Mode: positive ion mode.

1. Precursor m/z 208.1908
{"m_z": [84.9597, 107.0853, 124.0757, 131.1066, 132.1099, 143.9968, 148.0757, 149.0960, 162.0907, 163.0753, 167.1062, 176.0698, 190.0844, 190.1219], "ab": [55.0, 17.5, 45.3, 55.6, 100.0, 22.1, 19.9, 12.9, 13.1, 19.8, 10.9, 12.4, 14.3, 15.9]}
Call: Tentative composition C10H26NO3+. This spectrum alone may not be enough to confirm it. Retention time: 4.6 min.

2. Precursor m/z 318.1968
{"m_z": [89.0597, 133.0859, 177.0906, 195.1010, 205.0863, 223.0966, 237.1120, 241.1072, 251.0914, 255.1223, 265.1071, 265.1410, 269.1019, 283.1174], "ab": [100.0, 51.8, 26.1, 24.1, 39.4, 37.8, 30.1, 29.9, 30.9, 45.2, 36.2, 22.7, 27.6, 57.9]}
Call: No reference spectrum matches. Formula: undetermined. Fragments with one fitting formula: 89.0597 C4H9O2+. Commonly read as 89.0597 (polyethylene glycol unit), though other structures fit. Retention time: 4.8 min.

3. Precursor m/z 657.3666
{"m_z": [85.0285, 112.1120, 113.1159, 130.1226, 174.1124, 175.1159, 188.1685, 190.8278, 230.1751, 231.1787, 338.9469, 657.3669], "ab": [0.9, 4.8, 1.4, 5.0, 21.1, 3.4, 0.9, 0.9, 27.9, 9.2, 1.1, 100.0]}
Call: Tentative composition C28H58NaO15+. This ion alone may not settle the call. Retention time: 4.8 min.

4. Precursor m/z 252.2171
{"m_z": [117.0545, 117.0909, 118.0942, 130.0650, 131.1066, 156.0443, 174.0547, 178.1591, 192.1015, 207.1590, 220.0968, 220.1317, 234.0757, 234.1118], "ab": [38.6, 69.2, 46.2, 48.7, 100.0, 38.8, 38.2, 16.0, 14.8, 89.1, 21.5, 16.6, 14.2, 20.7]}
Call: Ion C12H30NO4+, likely [M+NH4]+ of C12H26O4; structure open. Retention time: 4.5 min.

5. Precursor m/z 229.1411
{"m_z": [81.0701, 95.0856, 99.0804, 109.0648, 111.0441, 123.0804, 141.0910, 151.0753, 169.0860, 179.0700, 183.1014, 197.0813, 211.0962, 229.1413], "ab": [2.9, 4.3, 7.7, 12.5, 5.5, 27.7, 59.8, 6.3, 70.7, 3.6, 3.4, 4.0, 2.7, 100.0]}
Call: Ion C10H22NaO4+, likely [M+Na]+ of C10H22O4; structure open. Likely class: Organooxygen compounds. This ion alone may not settle the call. Retention time: 4.7 min.
Peak formulas, by exact mass: 81.0701: C6H9+; 95.0856: C7H11+; 99.0804: C6H11O+; 109.0648: C7H9O+; 123.0804: C8H11O+; 141.0910: C8H13O2+; 229.1413: precursor

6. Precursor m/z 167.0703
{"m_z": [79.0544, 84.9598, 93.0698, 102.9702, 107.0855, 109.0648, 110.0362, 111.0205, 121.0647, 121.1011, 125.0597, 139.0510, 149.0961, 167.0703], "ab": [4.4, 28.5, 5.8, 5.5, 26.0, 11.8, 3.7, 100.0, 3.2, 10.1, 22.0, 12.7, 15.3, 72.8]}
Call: Ion C9H11O3+, likely [M+H]+ of C9H10O3; structure open. Some main peaks are unassigned, so the spectrum may be mixed. Retention time: 4.7 min.

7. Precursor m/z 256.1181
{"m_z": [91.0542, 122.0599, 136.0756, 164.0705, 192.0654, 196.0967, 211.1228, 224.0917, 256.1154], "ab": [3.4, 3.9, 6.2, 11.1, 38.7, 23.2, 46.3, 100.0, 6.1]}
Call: Ion C12H18NO5+, likely [M+H]+ of C12H17NO5; structure open. Retention time: 4.7 min.
Peak formulas, by exact mass: 136.0756: C8H10NO+; 164.0705: C9H10NO2+; 192.0654: C10H10NO3+; 196.0967: C10H14NO3+; 224.0917: C11H14NO4+; 256.1154: precursor

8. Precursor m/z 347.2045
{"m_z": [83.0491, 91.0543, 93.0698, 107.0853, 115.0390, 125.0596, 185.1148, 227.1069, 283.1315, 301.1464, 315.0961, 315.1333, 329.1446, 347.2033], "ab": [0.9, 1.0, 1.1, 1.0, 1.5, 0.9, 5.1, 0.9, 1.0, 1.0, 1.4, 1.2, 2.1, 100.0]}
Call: Ion C15H32NaO7+, likely [M+Na]+ of C15H32O7; structure open. This ion alone may not settle the call. Retention time: 4.5 min.
Peak formulas, by exact mass: 83.0491: C5H7O+; 91.0543: C7H7+; 93.0698: C7H9+; 107.0853: C8H11+; 115.0390: C5H7O3+; 125.0596: C7H9O2+; 185.1148: C8H18NaO3+; 347.2033: precursor

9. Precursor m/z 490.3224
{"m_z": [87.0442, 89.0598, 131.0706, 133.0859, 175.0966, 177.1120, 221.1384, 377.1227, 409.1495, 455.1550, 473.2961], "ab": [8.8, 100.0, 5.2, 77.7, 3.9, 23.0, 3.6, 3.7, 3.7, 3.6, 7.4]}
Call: Ion C21H48NO11+, likely [M+NH4]+ of C21H44O11; structure open. Likely class: Organooxygen compounds. This scan alone may not settle the call. Retention time: 4.5 min.
Structure candidates for C21H44O11 [M+NH4]+, most likely first: COCCOCCOCCOCCOCCOCCOCCOCCOCCOCCO, p=0.30; OCCOCCOCCOCCOCCCOCCOCCOCCOCCOCCO (in silico), p=0.03; CC(O)COCCOCCOCCOCCOCCOCCOCCOCCOCCO, p=0.03; none of these, p=0.64
Peak formulas, by exact mass: 87.0442: C4H7O2+; 89.0598: C4H9O2+; 131.0706: C6H11O3+; 133.0859: C6H13O3+; 177.1120: C8H17O4+; 473.2961: C21H45O11+

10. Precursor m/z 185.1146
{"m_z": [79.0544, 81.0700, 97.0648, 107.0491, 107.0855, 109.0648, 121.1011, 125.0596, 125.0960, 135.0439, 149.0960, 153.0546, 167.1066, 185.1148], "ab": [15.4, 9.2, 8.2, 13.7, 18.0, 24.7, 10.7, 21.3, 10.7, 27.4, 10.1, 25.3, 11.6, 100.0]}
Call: Tentative composition C8H18NaO3+. This ion alone may not settle the call. Retention time: 4.7 min.

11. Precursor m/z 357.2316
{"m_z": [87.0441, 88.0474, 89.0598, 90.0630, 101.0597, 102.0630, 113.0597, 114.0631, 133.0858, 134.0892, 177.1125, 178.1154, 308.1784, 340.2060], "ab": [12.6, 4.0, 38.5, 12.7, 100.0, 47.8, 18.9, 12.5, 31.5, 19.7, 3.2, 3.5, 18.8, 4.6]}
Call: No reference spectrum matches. Formula: undetermined. Fragments with one fitting formula: 133.0858 C6H13O3+, 113.0597 C6H9O2+, 101.0597 C5H9O2+, 89.0598 C4H9O2+, 87.0441 C4H7O2+. Commonly read as 133.0858 (polyethylene glycol unit), 89.0598 (polyethylene glycol unit), though other structures fit. Retention time: 4.7 min.

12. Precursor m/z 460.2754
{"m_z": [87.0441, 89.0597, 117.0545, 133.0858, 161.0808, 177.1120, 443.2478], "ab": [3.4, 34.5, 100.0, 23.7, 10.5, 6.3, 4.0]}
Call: Likely COC(=O)COCCOCCOCCOCCOCCOCCOCCOCCO (C19H38O11, [M+NH4]+). Likely class: Carboxylic acids and derivatives. Retention time: 4.6 min.
Structure candidates for C19H38O11 [M+NH4]+, most likely first: COC(=O)COCCOCCOCCOCCOCCOCCOCCOCCO, p=0.74; O=C(O)CCOCCOCCOCCOCCOCCOCCOCCOCCO, p=0.05; none of these, p=0.21
Peak formulas, by exact mass: 89.0597: C4H9O2+; 117.0545: C5H9O3+; 133.0858: C6H13O3+; 161.0808: C7H13O4+; 177.1120: C8H17O4+; 443.2478: C19H39O11+

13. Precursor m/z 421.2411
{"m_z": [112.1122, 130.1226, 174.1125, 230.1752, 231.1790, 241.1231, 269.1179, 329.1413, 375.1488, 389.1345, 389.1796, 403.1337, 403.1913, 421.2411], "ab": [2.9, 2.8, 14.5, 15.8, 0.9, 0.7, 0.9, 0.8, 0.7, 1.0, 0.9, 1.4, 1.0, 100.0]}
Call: Tentative composition C18H38NaO9+. This ion alone may not settle the call. Retention time: 4.8 min.

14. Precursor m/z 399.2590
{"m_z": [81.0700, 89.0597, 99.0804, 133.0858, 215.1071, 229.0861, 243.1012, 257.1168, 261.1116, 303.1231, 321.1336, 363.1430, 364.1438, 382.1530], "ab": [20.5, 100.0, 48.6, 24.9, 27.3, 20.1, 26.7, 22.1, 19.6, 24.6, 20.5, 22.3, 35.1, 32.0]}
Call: Ion C18H39O9+, likely [M+H]+ of C18H38O9; structure open. Some main peaks are unassigned, so the spectrum may be mixed. Retention time: 4.7 min.

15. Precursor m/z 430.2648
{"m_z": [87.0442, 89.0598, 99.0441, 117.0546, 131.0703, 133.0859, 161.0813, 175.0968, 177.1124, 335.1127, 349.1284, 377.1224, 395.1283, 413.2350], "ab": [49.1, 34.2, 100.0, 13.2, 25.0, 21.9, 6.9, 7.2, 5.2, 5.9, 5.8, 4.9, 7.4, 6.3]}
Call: Tentatively COC(=O)CCOCCOCCOCCOCCOCCOCCOCCO or a related isomer (C18H36O10, [M+NH4]+). Retention time: 4.7 min.
Structure candidates for C18H36O10 [M+NH4]+, most likely first: COC(=O)CCOCCOCCOCCOCCOCCOCCOCCO, p=0.27; none of these, p=0.73
Peak formulas, by exact mass: 87.0442: C4H7O2+; 89.0598: C4H9O2+; 99.0441: C5H7O2+; 117.0546: C5H9O3+; 131.0703: C6H11O3+; 133.0859: C6H13O3+; 161.0813: C7H13O4+; 175.0968: C8H15O4+; 177.1124: C8H17O4+

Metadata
Source given for the study: environmental samples
Acquired on: Q Exactive
Preparation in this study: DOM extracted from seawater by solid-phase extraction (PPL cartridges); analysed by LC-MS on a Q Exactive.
This injection: setting: coral reef; material: coral reef seawater dissolved organic matter; extract: solid-phase extraction (PPL); method: Q Exactive LC-MS
Data set: DOM - Curacao Coral Reef
Accession: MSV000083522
